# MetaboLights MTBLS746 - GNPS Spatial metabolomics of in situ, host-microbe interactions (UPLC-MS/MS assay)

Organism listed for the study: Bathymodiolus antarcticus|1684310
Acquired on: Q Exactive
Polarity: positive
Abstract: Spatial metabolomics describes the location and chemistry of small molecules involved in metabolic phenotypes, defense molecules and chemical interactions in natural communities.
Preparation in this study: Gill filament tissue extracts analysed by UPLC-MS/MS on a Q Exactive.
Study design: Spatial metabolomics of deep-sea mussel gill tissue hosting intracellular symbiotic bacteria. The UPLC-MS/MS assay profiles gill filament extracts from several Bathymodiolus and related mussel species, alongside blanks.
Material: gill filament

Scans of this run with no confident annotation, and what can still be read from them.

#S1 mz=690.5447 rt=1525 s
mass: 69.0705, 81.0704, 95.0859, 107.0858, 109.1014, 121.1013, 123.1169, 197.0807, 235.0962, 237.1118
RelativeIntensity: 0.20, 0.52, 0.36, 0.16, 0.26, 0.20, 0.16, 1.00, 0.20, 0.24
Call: Small ions: 123.1169 C9H15+, 109.1014 C8H13+, 107.0858 C8H11+, 95.0859 C7H11+, 81.0704 C6H9+, 69.0705 C5H9+.

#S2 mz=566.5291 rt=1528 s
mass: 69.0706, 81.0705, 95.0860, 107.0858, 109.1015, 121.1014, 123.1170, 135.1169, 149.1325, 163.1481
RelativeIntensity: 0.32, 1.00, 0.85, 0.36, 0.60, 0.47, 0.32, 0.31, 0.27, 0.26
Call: Formula candidates: C39H68NO+ (89% of fragment height). The first would be C39H67NO as [M+H]+. Assuming C39H68NO+: peaks explained: 163.1481 C12H19+, 149.1325 C11H17+, 135.1169 C10H15+, 123.1170 C9H15+, 109.1015 C8H13+, 107.0858 C8H11+, 95.0860 C7H11+, 81.0705 C6H9+, 69.0706 C5H9+.

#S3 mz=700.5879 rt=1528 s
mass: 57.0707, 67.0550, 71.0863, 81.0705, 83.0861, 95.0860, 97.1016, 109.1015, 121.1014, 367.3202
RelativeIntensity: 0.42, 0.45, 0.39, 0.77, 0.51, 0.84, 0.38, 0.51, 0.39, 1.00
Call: Small ions: 109.1015 C8H13+, 97.1016 C7H13+, 95.0860 C7H11+, 83.0861 C6H11+, 81.0705 C6H9+.

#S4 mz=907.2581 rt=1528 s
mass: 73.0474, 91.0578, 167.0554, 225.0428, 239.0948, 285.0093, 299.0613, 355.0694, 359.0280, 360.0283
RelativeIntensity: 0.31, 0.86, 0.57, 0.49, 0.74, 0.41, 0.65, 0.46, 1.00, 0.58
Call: Reads as siloxane background ion. Confidence 0.95.

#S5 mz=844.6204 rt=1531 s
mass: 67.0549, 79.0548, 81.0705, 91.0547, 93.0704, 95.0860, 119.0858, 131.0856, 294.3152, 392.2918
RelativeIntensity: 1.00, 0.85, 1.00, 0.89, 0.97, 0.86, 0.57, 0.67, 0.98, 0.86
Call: Small ions: 131.0856 C10H11+, 119.0858 C9H11+, 95.0860 C7H11+, 93.0704 C7H9+, 91.0547 C7H7+, 81.0705 C6H9+, 79.0548 C6H7+, 67.0549 C5H7+. Possible markers: 91.0547 (benzyl or tropylium).

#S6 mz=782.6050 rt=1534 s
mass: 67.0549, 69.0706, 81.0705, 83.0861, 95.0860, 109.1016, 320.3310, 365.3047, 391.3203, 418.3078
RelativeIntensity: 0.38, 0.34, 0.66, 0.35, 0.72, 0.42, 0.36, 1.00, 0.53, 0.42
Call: The ion is C45H85NO7P+. Likely class: Glycerophospholipids. Confidence 0.98.
Assigned peaks: m/z 67.0549 C5H7+; m/z 69.0706 C5H9+; m/z 81.0705 C6H9+; m/z 83.0861 C6H11+; m/z 95.0860 C7H11+; m/z 109.1016 C8H13+; m/z 320.3310 C22H42N+; m/z 418.3078 C22H45NO4P+

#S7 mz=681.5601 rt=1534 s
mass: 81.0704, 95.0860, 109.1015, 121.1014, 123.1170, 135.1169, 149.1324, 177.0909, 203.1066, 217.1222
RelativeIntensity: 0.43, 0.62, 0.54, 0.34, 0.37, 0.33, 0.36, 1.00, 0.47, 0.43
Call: Ion formula probably C48H73O2+. Confidence 0.55.
Assigned peaks: m/z 81.0704 C6H9+; m/z 95.0860 C7H11+; m/z 109.1015 C8H13+; m/z 123.1170 C9H15+; m/z 135.1169 C10H15+; m/z 149.1324 C11H17+; m/z 177.0909 C11H13O2+; m/z 203.1066 C13H15O2+; m/z 217.1222 C14H17O2+
Structure candidates for C48H72O2 [M+H]+, most likely first: 21% Plastoquinone 8, CC(C)=CCCC(C)=CCCC(C)=CCCC(C)=CCCC(C)=CCCC(C)=CCCC(C)=CCCC(C)=CCC1=CC(=O)C(C)=C(C)C1=O; 79% none of these

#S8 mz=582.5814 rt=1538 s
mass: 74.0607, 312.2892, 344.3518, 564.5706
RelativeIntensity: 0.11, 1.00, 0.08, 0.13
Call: Likely formula C37H75NO3 ([M+H]+, ion C37H76NO3+).

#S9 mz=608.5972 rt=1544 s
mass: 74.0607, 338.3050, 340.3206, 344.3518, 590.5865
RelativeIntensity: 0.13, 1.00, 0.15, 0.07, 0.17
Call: Likely formula C39H77NO3 ([M+H]+, ion C39H78NO3+).

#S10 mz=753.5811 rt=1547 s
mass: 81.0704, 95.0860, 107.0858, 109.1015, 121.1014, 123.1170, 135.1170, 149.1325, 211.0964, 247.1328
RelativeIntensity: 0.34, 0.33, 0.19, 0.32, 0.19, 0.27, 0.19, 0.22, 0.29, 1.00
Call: Formula candidates: C51H77O4+ (88% of fragment height). The first would be C51H76O4 as [M+H]+. Assuming C51H77O4+: fragments: 247.1328 C15H19O3+, 211.0964 C11H15O4+, 149.1325 C11H17+, 135.1170 C10H15+, 123.1170 C9H15+, 109.1015 C8H13+, 107.0858 C8H11+, 95.0860 C7H11+, 81.0704 C6H9+.

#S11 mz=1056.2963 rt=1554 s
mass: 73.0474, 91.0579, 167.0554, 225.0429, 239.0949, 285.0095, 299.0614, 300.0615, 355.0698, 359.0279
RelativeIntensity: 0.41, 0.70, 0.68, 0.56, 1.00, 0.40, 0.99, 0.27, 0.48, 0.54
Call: Reads as siloxane background ion. Confidence 0.95.

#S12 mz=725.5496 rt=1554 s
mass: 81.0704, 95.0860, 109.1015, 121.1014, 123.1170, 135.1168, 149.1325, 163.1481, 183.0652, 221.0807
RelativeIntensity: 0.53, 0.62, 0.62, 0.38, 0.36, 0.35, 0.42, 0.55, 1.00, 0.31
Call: Formula candidates: C49H73O4+ (92% of fragment height). The first would be C49H72O4 as [M+H]+. Assuming C49H73O4+: fragment formulas: 221.0807 C12H13O4+, 183.0652 C9H11O4+, 163.1481 C12H19+, 149.1325 C11H17+, 135.1168 C10H15+, 123.1170 C9H15+, 109.1015 C8H13+, 95.0860 C7H11+, 81.0704 C6H9+.

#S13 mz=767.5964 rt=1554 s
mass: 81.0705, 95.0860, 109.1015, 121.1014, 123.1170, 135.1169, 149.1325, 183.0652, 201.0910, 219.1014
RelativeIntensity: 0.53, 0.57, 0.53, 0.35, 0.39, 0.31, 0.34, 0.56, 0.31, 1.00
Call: Small ions: 149.1325 C11H17+, 135.1169 C10H15+, 123.1170 C9H15+, 109.1015 C8H13+, 95.0860 C7H11+, 81.0705 C6H9+.

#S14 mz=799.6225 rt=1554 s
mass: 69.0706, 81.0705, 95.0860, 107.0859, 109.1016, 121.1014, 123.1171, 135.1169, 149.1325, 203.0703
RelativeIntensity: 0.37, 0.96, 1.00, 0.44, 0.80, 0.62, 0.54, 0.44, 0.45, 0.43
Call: Small ions: 149.1325 C11H17+, 135.1169 C10H15+, 123.1171 C9H15+, 109.1016 C8H13+, 107.0859 C8H11+, 95.0860 C7H11+, 81.0705 C6H9+, 69.0706 C5H9+.

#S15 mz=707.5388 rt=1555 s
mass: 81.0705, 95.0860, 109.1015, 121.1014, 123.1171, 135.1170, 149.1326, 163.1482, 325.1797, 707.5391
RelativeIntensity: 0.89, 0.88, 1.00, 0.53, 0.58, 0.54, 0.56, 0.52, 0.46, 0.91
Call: Formula candidates: C49H71O3+ (91% of fragment height); C42H76O6P+ (96% of fragment height). The first would be C49H70O3 as [M+H]+. Assuming C49H71O3+: peaks explained: 325.1797 C21H25O3+, 163.1482 C12H19+, 149.1326 C11H17+, 135.1170 C10H15+, 123.1171 C9H15+, 109.1015 C8H13+, 95.0860 C7H11+, 81.0705 C6H9+.

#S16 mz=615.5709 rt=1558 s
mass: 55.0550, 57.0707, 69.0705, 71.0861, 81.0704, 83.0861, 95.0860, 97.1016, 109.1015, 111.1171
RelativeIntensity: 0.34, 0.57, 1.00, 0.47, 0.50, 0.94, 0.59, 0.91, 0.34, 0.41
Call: Ion formula probably C39H76NaO3+. Another ion of the same compound would help confirm this. Confidence 0.74.
Assigned peaks: m/z 55.0550 C4H7+; m/z 57.0707 C4H9+; m/z 69.0705 C5H9+; m/z 71.0861 C5H11+; m/z 81.0704 C6H9+; m/z 83.0861 C6H11+; m/z 95.0860 C7H11+; m/z 97.1016 C7H13+; m/z 109.1015 C8H13+; m/z 111.1171 C8H15+

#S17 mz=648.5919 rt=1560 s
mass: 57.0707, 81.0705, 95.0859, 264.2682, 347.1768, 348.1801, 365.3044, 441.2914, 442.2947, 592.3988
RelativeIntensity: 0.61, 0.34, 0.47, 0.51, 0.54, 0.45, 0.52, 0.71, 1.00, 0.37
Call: Ion formula probably C41H78NO4+.

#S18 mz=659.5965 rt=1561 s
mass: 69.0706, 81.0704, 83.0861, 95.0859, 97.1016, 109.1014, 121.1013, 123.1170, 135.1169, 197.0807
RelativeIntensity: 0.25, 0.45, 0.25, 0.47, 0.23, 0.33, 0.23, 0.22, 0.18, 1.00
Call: Likely formula C43H80O5 ([M+H-H2O]+, ion C43H79O4+). Confidence 0.89.
Assigned peaks: m/z 69.0706 C5H9+; m/z 81.0704 C6H9+; m/z 83.0861 C6H11+; m/z 95.0859 C7H11+; m/z 97.1016 C7H13+; m/z 109.1014 C8H13+; m/z 123.1170 C9H15+; m/z 135.1169 C10H15+; m/z 197.0807 C10H13O4+

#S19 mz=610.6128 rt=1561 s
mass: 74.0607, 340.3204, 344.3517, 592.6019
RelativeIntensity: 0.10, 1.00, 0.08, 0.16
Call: Likely formula C39H79NO3 ([M+H]+, ion C39H80NO3+).

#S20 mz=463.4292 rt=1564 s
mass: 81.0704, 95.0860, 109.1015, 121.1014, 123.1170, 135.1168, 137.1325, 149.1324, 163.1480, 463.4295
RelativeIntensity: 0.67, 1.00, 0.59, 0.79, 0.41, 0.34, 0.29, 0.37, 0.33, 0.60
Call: Formula candidates: C34H55+ (96% of fragment height). Assuming C34H55+: fragment formulas: 163.1480 C12H19+, 149.1324 C11H17+, 137.1325 C10H17+, 135.1168 C10H15+, 123.1170 C9H15+, 109.1015 C8H13+, 95.0860 C7H11+, 81.0704 C6H9+.

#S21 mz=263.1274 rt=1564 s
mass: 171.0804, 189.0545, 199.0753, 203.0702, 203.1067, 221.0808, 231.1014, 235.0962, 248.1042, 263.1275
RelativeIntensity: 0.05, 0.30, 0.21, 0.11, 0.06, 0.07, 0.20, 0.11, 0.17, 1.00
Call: Likely formula C15H18O4 ([M+H]+, ion C15H19O4+). Confidence 0.70.
Assigned peaks: m/z 171.0804 C12H11O+ loss of C3H8O3; m/z 189.0545 C11H9O3+ loss of C4H10O; m/z 199.0753 C13H11O2+ loss of C2H8O2; m/z 203.0702 C12H11O3+ loss of C3H8O; m/z 203.1067 C13H15O2+ loss of C2H4O2; m/z 221.0808 C12H13O4+ loss of C3H6; m/z 231.1014 C14H15O3+ loss of CH4O; m/z 235.0962 C13H15O4+ loss of C2H4; m/z 248.1042 C14H16O4+•; m/z 263.1275 precursor
Structure candidates for C15H18O4 [M+H]+, most likely first: 24% COC1=C(OC)C(=O)C(C2C=CCCC2)=C(C)C1=O; 4% CC=CC=CCC1=C(C)C(=O)C(OC)=C(OC)C1=O; 72% none of these

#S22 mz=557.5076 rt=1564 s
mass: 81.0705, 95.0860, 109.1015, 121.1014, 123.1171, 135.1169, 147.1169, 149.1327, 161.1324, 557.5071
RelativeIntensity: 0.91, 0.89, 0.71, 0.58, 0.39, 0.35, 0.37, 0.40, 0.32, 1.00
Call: Formula candidates: C41H65+ (92% of fragment height). Assuming C41H65+: peaks explained: 161.1324 C12H17+, 149.1327 C11H17+, 147.1169 C11H15+, 135.1169 C10H15+, 123.1171 C9H15+, 109.1015 C8H13+, 95.0860 C7H11+, 81.0705 C6H9+.

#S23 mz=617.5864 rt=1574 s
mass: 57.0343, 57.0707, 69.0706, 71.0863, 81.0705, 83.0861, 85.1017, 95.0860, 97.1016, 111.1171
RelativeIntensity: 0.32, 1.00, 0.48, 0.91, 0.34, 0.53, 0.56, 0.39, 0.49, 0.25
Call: Ion formula probably C41H77O3+. Another ion of the same compound would help confirm this. Confidence 0.82.
Assigned peaks: m/z 57.0343 C3H5O+; m/z 57.0707 C4H9+; m/z 69.0706 C5H9+; m/z 71.0863 C5H11+; m/z 81.0705 C6H9+; m/z 83.0861 C6H11+; m/z 85.1017 C6H13+; m/z 95.0860 C7H11+; m/z 97.1016 C7H13+; m/z 111.1171 C8H15+

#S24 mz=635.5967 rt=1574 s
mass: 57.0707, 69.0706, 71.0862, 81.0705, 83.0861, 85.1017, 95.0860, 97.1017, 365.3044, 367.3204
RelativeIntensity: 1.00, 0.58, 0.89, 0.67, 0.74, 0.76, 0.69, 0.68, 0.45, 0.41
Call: Ion formula probably C41H79O4+.
Assigned peaks: m/z 57.0707 C4H9+; m/z 69.0706 C5H9+; m/z 71.0862 C5H11+; m/z 81.0705 C6H9+; m/z 83.0861 C6H11+; m/z 85.1017 C6H13+; m/z 95.0860 C7H11+; m/z 97.1017 C7H13+; m/z 367.3204 C23H43O3+

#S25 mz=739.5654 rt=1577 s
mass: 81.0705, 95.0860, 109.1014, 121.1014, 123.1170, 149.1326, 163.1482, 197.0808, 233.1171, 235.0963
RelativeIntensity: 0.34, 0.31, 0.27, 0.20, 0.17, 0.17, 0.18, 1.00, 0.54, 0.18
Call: Formula candidates: C50H75O4+ (88% of fragment height). The first would be C50H74O4 as [M+H]+. Assuming C50H75O4+: fragment formulas: 235.0963 C13H15O4+, 233.1171 C14H17O3+, 197.0808 C10H13O4+, 163.1482 C12H19+, 149.1326 C11H17+, 123.1170 C9H15+, 109.1014 C8H13+, 95.0860 C7H11+, 81.0705 C6H9+.

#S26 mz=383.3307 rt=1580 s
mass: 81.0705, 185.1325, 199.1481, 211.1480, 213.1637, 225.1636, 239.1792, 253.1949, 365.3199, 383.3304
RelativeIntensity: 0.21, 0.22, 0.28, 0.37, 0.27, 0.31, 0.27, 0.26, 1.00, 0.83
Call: The ion is C27H43O+. Confidence 1.00.
Assigned peaks: m/z 81.0705 C6H9+; m/z 185.1325 C14H17+; m/z 199.1481 C15H19+; m/z 211.1480 C16H19+; m/z 213.1637 C16H21+; m/z 225.1636 C17H21+; m/z 239.1792 C18H23+; m/z 253.1949 C19H25+; m/z 383.3304 precursor

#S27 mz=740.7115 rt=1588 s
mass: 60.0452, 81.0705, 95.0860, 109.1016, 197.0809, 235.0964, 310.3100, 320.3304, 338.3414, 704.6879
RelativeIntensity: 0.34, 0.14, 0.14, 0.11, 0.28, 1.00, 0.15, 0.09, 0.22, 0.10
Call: Ion formula probably C46H94NO5+.

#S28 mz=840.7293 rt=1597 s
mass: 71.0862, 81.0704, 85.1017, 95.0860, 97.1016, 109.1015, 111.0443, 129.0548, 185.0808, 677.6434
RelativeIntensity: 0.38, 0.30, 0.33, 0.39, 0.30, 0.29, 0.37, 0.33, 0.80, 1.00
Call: The ion is C50H98NO8+. Likely class: Glycerolipids. Confidence 0.90.
Assigned peaks: m/z 71.0862 C5H11+; m/z 81.0704 C6H9+; m/z 85.1017 C6H13+; m/z 95.0860 C7H11+; m/z 97.1016 C7H13+; m/z 109.1015 C8H13+; m/z 111.0443 C6H7O2+; m/z 129.0548 C6H9O3+; m/z 185.0808 C9H13O4+

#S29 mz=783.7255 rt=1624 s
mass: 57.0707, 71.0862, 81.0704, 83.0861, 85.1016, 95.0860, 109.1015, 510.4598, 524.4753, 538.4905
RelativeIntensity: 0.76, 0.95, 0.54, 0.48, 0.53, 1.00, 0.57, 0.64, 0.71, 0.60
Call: Ion formula probably C48H96NO6+.

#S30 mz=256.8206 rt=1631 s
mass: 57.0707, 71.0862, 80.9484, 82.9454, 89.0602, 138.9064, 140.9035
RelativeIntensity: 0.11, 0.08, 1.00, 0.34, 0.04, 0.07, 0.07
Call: Reads as inorganic or metal-containing ion. Confidence 0.80.
